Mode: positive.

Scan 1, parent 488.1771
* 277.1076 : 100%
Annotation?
Likely formula C21H26O12 ([M+NH4]+, ion C21H30NO12+). This scan alone may not settle the call. Confidence 0.91. CE 15.
Annotated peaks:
277.1076 C15H17O5+

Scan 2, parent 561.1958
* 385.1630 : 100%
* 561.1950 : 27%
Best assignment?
Ion formula probably C26H34NaO12+. This scan alone may not settle the call. Confidence 0.87. CE 25.
Annotated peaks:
385.1630 C20H26NaO6+
561.1950 C26H34NaO12+ (precursor)

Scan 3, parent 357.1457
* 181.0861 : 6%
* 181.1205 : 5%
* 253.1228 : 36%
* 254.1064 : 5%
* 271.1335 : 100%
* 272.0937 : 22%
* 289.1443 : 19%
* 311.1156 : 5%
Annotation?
Candidate ion formulas, none certain: C14H26N2NaO5S+ 0.11. CE 25.

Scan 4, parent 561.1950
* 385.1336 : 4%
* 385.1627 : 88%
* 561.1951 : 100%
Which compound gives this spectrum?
Ion formula probably C26H34NaO12+. Confidence 0.89. CE 15.
Annotated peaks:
385.1336 C14H25O12+
385.1627 C20H26NaO6+
561.1951 C26H34NaO12+ (precursor)

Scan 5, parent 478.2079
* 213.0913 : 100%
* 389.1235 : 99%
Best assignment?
Ion formula probably C24H32NO9+. This scan alone may not settle the call. Confidence 0.89. CE 25.
Annotated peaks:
213.0913 C14H13O2+
389.1235 C20H21O8+ (loss of C4H11NO)

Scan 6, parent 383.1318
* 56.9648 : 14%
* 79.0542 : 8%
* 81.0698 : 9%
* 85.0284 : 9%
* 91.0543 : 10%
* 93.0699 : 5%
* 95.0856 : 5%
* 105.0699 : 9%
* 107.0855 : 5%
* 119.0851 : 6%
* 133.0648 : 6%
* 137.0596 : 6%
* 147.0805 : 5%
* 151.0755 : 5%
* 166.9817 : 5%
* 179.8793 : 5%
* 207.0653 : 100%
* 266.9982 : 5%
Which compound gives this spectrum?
Ion formula probably C16H24NaO9+. Confidence 0.73. CE 60.
Annotated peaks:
79.0542 C6H7+
81.0698 C6H9+
85.0284 C4H5O2+
91.0543 C7H7+
93.0699 C7H9+
95.0856 C7H11+
105.0699 C8H9+
107.0855 C8H11+
119.0851 C9H11+
133.0648 C9H9O+
137.0596 C8H9O2+
147.0805 C10H11O+
151.0755 C9H11O2+
166.9817 C3H3O8+
207.0653 C11H11O4+

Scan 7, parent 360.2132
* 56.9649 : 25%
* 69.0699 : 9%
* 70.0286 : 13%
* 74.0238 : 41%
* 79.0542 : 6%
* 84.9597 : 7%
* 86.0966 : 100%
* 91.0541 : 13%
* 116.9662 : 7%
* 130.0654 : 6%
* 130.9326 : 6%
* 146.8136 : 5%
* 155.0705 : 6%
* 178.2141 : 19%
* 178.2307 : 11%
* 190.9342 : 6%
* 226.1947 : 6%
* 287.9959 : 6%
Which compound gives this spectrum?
Likely formula C16H29N3O6 ([M+H]+, ion C16H30N3O6+). This scan alone may not settle the call. Confidence 0.93. CE 80.
Annotated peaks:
69.0699 C5H9+
70.0286 C3H4NO+
74.0238 C2H4NO2+
79.0542 C6H7+
86.0966 C5H12N+
91.0541 C7H7+
130.0654 C9H8N+
155.0705 C8H11O3+

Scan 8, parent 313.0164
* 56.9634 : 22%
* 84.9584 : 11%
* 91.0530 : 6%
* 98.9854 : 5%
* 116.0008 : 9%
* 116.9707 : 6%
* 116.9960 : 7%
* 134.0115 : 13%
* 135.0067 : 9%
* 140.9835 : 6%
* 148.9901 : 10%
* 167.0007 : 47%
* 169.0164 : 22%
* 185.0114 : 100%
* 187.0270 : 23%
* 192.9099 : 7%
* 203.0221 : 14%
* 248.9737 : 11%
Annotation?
Candidate ion formulas, none certain: C8H13N2O7S2+ 0.09. CE 50.

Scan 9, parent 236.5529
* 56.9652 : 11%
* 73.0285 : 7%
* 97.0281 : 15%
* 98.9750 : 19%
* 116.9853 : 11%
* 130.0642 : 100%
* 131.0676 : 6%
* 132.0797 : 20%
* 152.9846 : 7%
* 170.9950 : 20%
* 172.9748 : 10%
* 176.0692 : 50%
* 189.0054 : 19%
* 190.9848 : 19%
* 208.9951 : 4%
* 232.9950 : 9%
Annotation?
No annotation. CE 25.

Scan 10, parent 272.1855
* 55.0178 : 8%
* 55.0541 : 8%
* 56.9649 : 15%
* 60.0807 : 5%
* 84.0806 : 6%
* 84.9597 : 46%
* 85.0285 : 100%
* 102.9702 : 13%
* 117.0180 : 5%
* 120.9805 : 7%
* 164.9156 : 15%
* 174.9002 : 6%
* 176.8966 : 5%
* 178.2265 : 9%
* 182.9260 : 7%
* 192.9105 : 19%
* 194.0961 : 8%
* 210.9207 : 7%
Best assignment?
A weak lead: CAR 7:1, C14H26NO4, [M]+. Some main peaks are unassigned, so the spectrum may be mixed. CE 50.

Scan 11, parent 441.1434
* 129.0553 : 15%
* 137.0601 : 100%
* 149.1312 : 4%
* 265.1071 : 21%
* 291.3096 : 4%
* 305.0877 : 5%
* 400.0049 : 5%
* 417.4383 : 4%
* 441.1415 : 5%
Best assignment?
Candidate ion formulas, none certain: C17H31O9P2+ 0.11. Small ions: 137.0601 C8H9O2+, 129.0553 C6H9O3+. CE 20.

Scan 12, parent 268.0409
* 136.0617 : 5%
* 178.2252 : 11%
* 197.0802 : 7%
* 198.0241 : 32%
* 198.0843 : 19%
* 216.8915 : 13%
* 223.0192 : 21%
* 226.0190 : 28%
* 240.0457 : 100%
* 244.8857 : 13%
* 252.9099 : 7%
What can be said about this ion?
Mass differences fit CO to 240.0457, CH3NO to 223.0192. CE 25.

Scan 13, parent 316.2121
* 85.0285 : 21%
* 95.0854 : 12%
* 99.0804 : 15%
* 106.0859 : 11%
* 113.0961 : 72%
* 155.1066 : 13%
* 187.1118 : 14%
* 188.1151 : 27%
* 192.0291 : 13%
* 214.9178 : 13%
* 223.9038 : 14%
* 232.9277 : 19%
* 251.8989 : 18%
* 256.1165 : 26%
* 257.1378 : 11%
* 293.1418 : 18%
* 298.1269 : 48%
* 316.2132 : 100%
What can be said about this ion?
Ion formula probably C16H30NO5+. CE 25.

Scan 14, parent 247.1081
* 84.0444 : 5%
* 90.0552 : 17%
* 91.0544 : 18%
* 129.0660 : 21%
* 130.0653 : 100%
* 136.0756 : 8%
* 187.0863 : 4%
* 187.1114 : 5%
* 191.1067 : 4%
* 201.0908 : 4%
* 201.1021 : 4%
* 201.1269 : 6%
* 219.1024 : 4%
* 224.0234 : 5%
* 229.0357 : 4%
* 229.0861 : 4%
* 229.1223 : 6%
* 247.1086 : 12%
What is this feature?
[M+H]+ of C13H14N2O3; a weak lead is Indole-3-acetyl-L-alanine, CC(NC(=O)Cc1c[nH]c2ccccc12)C(=O)O or something close to it. Likely class: Carboxylic acids and derivatives. Confidence 0.56. CE 20.
Annotated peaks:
84.0444 C4H6NO+
90.0552 C3H8NO2+
91.0544 C7H7+
129.0660 C5H9N2O2+
130.0653 C9H8N+
136.0756 C8H10NO+
187.0863 C11H11N2O+ (loss of C2H4O2)
191.1067 C12H15O2+ (loss of CN2O)
201.1021 C12H13N2O+ (loss of CH2O2)
247.1086 C13H15N2O3+ (precursor)
Structure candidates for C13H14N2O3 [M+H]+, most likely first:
Indole-3-acetyl-L-alanine, CC(NC(=O)Cc1c[nH]c2ccccc12)C(=O)O 0.22
something else 0.78

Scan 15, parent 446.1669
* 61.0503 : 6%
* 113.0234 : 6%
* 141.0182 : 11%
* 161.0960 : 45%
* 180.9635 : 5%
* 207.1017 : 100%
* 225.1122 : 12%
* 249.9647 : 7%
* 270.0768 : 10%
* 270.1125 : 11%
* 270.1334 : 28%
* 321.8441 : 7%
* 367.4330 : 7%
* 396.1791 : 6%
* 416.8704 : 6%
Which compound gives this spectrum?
Ion formula probably C19H28NO11+. Confidence 0.81. CE 25.
Annotated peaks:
113.0234 C5H5O3+
141.0182 C6H5O4+
161.0960 C11H13O+
207.1017 C12H15O3+
225.1122 C12H17O4+
270.1125 C16H16NO3+
270.1334 C13H20NO5+

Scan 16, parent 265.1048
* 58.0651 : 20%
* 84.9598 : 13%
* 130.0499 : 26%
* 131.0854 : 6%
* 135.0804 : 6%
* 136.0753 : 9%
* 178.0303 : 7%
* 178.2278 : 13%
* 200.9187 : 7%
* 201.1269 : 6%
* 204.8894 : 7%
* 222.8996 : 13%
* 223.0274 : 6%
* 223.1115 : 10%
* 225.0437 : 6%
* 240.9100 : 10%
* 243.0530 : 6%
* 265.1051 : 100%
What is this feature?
Small ions: 135.0804 C9H11O+, 130.0499 C5H8NO3+, 58.0651 C3H8N+. CE 25.

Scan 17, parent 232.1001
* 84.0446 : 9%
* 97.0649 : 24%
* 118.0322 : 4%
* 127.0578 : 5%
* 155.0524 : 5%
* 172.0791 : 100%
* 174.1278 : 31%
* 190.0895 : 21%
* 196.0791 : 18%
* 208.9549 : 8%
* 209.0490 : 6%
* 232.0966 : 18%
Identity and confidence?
Mass differences fit 2 H2O to 196.0791, C2H2O to 190.0895, C2H4O2 to 172.0791. Small ions: 97.0649 C6H9O+, 84.0446 C4H6NO+. CE 20.

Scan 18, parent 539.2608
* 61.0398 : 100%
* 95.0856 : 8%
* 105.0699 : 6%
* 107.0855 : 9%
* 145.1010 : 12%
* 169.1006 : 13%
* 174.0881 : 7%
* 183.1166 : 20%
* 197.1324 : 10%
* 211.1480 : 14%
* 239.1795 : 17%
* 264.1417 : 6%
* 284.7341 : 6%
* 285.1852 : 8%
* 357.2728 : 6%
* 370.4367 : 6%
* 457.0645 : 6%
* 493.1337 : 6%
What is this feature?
Small ions: 174.0881 C6H12N3O3+, 145.1010 C11H13+, 107.0855 C8H11+, 105.0699 C8H9+, 95.0856 C7H11+. CE 60.

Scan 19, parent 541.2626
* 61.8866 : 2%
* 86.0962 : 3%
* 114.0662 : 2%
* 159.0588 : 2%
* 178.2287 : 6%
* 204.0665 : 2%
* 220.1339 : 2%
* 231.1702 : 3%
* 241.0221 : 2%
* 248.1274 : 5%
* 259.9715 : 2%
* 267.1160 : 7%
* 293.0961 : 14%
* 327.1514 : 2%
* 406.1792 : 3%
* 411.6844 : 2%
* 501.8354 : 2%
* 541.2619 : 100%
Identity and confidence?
Small ions: 114.0662 C4H8N3O+, 86.0962 C5H12N+. Commonly read as 86.0962 (leucine or isoleucine immonium), though other structures fit. CE 20.

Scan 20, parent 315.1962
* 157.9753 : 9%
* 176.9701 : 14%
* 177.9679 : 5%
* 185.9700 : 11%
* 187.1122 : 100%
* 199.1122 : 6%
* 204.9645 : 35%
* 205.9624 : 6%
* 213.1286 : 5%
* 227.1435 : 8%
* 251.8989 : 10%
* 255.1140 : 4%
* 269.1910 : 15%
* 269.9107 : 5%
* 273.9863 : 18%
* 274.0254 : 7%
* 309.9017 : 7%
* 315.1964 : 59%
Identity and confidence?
Likely CC(C)c1ccc2c(c1)C(=O)CC1C(C)(C(=O)O)CCCC21C or a close isomer (C20H26O3, [M+H]+). Confidence 0.74. CE 25.
Annotated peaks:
187.1122 C13H15O+
199.1122 C14H15O+
213.1286 C15H17O+
227.1435 C16H19O+ (loss of C4H8O2)
269.1910 C19H25O+ (loss of CH2O2)
315.1964 C20H27O3+ (precursor)
Structure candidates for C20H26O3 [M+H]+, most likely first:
CC(C)c1ccc2c(c1)C(=O)CC1C(C)(C(=O)O)CCCC21C 0.43
CC(C)c1ccc2c(c1)C(=O)CC1C(C)(OC=O)CCCC21C 0.04
something else 0.53

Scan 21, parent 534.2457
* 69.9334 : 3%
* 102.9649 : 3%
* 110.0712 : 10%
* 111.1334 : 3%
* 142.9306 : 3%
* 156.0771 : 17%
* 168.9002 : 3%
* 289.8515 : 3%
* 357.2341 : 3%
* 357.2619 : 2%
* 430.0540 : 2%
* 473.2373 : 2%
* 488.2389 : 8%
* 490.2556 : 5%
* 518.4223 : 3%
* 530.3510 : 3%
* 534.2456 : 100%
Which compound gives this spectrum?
Candidate ion formulas, none certain: C26H36N3O9+ 0.26. Mass differences fit CO2 to 490.2556. Small ions: 156.0771 C6H10N3O2+, 110.0712 C5H8N3+. Commonly read as 110.0712 (histidine immonium), though other structures fit. CE 25.

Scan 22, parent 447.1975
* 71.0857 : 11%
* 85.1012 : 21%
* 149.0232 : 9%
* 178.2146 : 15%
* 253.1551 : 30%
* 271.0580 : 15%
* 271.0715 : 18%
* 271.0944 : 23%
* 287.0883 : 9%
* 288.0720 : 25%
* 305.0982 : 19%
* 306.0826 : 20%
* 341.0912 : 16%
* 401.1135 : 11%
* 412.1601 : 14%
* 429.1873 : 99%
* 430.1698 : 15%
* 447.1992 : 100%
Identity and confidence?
Likely formula C19H30N2O10 ([M+H]+, ion C19H31N2O10+). This scan alone may not settle the call. Confidence 0.76. CE 15.
Annotated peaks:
71.0857 C5H11+
85.1012 C6H13+
149.0232 C8H5O3+
253.1551 C13H21N2O3+
287.0883 C11H15N2O7+
288.0720 C11H14NO8+
305.0982 C11H17N2O8+
306.0826 C11H16NO9+
412.1601 C19H26NO9+ (loss of H2O + NH3)
429.1873 C19H29N2O9+ (loss of H2O)
447.1992 C19H31N2O10+ (precursor)

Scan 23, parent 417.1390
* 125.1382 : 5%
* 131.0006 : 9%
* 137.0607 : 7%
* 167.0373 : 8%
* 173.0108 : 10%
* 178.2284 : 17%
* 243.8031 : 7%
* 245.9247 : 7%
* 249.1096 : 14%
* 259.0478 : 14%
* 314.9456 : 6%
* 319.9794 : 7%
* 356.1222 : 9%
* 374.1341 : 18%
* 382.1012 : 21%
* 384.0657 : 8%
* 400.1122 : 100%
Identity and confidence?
Candidate ion formulas, none certain: C19H24ClF2N2O4+ 0.40; C18H24F2N2O5P+ 0.10. Mass differences fit NH3 to 400.1122, H2O + NH3 to 382.1012, HNCO to 374.1341. CE 40.

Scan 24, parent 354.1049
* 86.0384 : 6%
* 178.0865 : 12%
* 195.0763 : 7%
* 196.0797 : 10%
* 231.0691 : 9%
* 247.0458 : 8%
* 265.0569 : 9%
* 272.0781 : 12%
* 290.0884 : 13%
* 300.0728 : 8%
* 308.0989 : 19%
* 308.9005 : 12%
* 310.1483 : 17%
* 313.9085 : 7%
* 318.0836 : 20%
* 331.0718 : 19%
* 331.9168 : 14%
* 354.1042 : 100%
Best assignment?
Ion formula C13H24NO6S2+; adduct and structure open. This scan alone may not settle the call. CE 15.

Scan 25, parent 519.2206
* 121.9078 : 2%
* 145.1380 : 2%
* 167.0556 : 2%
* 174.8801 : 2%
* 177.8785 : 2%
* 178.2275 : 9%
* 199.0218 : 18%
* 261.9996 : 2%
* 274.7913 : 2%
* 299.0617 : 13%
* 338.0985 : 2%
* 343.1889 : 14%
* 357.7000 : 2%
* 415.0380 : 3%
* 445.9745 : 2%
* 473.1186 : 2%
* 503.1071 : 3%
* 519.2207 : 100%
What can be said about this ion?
Ion formula probably C25H36NaO10+. CE 15.

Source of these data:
Source given for the study: Homo sapiens
Dataset: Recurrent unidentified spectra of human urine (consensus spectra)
